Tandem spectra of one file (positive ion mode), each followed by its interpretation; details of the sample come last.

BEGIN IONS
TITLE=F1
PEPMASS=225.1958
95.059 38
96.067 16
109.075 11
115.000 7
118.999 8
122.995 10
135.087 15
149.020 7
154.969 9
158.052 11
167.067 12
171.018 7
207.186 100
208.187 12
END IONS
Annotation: C13H25N2O+; most likely C13H24N2O as [M+H]+. No structure assigned. (p = 0.80). Retention 1.5 min.
Peak formulas, by exact mass: m/z 95.059 C5H7N2+ (loss of C8H18O) | m/z 109.075 C6H9N2+ (loss of C7H16O) | m/z 207.186 C13H23N2+ (loss of H2O)

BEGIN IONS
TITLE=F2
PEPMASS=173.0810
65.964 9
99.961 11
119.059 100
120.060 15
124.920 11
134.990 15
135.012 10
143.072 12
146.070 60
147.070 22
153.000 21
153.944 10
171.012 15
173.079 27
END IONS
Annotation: Losses from the precursor: HCN to 146.070, CH2O to 143.072. Retention 1.6 min.

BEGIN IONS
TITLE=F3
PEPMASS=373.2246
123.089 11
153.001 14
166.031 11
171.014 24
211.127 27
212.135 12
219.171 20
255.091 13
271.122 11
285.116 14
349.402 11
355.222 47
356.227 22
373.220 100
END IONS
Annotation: Unassigned. Retention 1.9 min.

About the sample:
Sample origin: Homo sapiens
Mass spectrometer: maXis
Study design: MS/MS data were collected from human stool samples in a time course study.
This injection: method: maXis instrument, MS/MS; material: stool
Project: Human Stool Study from Human Stool
Accession: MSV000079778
